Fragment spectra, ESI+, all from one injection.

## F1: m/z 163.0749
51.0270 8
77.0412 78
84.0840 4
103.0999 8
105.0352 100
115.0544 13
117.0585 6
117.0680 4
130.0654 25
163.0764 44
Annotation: Composition C10H11O2+; not identified further. A better scan would help confirm this. Much of the strong signal is not assigned to this ion. Retention 31 s.

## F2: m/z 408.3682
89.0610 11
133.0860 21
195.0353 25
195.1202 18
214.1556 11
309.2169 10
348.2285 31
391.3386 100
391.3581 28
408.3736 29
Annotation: Ion formula probably C22H50NO5+. The call may need more than this one scan. Retention 165 s.

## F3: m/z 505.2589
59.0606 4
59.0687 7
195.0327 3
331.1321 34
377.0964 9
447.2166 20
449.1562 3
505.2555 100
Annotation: Formula candidates: C27H38KN4O3+ (score 0.51, explains 65%). If right, neutral C27H38N4O3, [M+K]+. Assuming C27H38KN4O3+: peaks explained: 447.2166 C24H32KN4O2+, 331.1321 C18H20KN4+, 195.0327 C10H8KN2+, 59.0606 C2H7N2+. Retention 50 s.

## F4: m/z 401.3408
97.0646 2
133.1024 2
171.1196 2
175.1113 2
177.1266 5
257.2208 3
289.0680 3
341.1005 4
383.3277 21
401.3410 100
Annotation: Composition C27H45O2+; not identified further. Retention 222 s.

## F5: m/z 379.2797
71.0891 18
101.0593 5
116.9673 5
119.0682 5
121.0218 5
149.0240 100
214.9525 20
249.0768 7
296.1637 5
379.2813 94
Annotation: Ion formula probably C21H40NaO4+. Another ion of the same compound would help confirm this. Retention 178 s.

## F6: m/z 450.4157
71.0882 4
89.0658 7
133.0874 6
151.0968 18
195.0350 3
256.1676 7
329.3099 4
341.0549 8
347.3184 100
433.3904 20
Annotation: Neutral losses: NH3 to 433.3904. Ion formula probably C25H56NO5+. Retention 225 s.

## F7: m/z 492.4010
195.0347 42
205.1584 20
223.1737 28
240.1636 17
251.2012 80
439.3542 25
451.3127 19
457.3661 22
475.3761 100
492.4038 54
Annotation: Neutral losses: NH3 to 475.3761, H2O + NH3 to 457.3661. Retention 133 s.

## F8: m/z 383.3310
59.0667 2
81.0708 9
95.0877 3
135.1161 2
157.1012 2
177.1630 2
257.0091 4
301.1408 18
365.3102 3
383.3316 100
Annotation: Ion formula probably C27H43O+. A better scan would help confirm this. Retention 65 s.

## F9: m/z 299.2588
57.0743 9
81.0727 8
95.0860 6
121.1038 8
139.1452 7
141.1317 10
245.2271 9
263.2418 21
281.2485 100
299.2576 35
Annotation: Neutral losses: H2O to 281.2485. Composition C18H35O3+; not identified further. A better scan would help confirm this. Retention 60 s.
Structure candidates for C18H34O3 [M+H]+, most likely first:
- 10-Oxooctadecanoic acid, CCCCCCCCC(=O)CCCCCCCCC(=O)O: 0.17
- 12-Oxooctadecanoic acid, CCCCCCC(=O)CCCCCCCCCCC(=O)O: 0.09
- 9-Oxooctadecanoic acid, CCCCCCCCCC(=O)CCCCCCCC(=O)O: 0.04
- 11-Oxooctadecanoic acid, CCCCCCCC(=O)CCCCCCCCCC(=O)O: 0.03
- not listed: 0.67

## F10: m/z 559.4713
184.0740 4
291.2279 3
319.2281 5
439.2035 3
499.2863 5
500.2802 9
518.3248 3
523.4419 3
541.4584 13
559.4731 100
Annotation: No confident match or formula. Retention 134 s.

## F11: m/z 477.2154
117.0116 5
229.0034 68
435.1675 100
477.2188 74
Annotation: Ion formula probably C22H39O7P2+. A better scan would help confirm this. Retention 236 s.

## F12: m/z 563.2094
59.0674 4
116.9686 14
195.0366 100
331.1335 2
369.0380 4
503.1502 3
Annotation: Formula candidates: C31H30F3N4OS+ (score 0.14, explains 90%). Retention 51 s.

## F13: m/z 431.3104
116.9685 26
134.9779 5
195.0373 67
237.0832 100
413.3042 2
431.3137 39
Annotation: Ion formula probably C25H44NaO4+. Another ion of the same compound would help confirm this. Much of the strong signal is not assigned to this ion. Retention 117 s.

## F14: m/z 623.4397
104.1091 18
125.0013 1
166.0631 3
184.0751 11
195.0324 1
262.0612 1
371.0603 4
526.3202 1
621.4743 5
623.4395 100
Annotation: Ion formula probably C31H64N2O8P+. Retention 80 s.

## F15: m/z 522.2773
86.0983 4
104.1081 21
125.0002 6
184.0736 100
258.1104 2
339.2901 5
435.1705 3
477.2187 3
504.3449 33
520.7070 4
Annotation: Ion formula probably C22H46NNaO9P+. Another ion of the same compound would help confirm this. Retention 105 s.

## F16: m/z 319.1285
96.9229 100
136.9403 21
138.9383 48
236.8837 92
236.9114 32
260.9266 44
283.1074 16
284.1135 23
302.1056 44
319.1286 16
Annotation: Neutral losses: 2 H2O to 283.1074. Composition C16H19N2O5+; not identified further. A better scan would help confirm this. Retention 22 s.

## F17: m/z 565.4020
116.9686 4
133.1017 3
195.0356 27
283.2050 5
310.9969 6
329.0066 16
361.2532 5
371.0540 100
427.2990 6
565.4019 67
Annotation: Ion formula probably C40H53O2+. Much of the strong signal is not assigned to this ion. Retention 261 s.

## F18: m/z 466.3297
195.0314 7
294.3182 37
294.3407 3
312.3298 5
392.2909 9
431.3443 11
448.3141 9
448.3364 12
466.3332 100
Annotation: Likely the lipid LPE O-18:1 (C23H48NO6P, [M+H]+). Retention 175 s.

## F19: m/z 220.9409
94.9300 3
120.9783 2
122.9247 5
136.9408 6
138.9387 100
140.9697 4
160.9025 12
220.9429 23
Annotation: Likely inorganic or metal-containing ion. Retention 26 s.

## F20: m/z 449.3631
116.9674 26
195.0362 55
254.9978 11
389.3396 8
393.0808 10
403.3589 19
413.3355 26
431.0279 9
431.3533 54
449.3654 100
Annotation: Neutral losses: H2O to 431.3533, CH2O2 to 403.3589. Ion formula probably C28H49O4+. A better scan would help confirm this. Retention 130 s.

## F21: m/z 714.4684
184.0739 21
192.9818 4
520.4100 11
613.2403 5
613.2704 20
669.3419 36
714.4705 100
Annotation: Ion formula probably C38H69NO9P+. Retention 179 s.

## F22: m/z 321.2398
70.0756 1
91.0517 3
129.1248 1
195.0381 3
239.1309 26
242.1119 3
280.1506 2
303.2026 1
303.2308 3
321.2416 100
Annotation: Composition C18H34NaO3+; not identified further. Another ion of the same compound would help confirm this. Retention 54 s.

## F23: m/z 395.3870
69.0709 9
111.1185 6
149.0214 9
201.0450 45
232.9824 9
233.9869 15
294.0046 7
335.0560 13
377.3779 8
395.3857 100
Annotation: Neutral losses: H2O to 377.3779. Low-mass fragments fit 69.0709 C5H9+. Retention 225 s.

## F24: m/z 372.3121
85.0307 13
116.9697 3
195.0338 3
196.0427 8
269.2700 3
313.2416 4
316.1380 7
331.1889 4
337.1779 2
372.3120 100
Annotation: Neutral losses: C3H9N to 313.2416. Composition C21H42NO4+; not identified further. Retention 60 s.

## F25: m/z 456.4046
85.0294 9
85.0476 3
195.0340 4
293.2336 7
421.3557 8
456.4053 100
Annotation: Ion formula probably C27H54NO4+. Retention 190 s.

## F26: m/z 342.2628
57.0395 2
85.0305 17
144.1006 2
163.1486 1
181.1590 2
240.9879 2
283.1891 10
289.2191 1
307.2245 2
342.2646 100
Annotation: Neutral losses: C3H9N to 283.1891. Low-mass fragments fit 163.1486 C12H19+. Retention 31 s.

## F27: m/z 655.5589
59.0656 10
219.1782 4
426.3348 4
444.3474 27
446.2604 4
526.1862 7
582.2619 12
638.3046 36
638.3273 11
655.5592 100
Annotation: Ion formula probably C38H75N2O6+. Another ion of the same compound would help confirm this. Retention 179 s.

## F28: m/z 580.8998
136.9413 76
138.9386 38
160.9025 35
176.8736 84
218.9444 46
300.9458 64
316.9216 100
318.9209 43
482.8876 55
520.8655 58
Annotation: Likely inorganic or metal-containing ion. Retention 27 s.

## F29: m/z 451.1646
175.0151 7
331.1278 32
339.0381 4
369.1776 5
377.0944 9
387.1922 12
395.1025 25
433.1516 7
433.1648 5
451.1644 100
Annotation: Neutral losses: C4H8 to 395.1025. Formula candidates: C21H28N2O7P+ (score 0.09, explains 72%). Retention 30 s.

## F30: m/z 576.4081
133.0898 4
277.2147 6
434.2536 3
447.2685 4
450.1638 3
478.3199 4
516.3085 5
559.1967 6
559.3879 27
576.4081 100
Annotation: Tentatively Anapoe-X-114, CC(C)(C)CC(C)(C)c1ccc(OCCOCCOCCOCCOCCOCCOCCOCCO)cc1 (C30H54O9, [M+NH4]+). A better scan would help confirm this. Retention 68 s.
Structure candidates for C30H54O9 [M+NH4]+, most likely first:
- Anapoe-X-114, CC(C)(C)CC(C)(C)c1ccc(OCCOCCOCCOCCOCCOCCOCCOCCO)cc1: 0.54
- CCCCCCCCc1ccc(OCCOCCOCCOCCOCCOCCOCCOCCO)cc1: 0.04
- not listed: 0.42

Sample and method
Organism listed for the study: Homo sapiens/Rattus norvegicus
This injection: method: QTOF positive mode
Study: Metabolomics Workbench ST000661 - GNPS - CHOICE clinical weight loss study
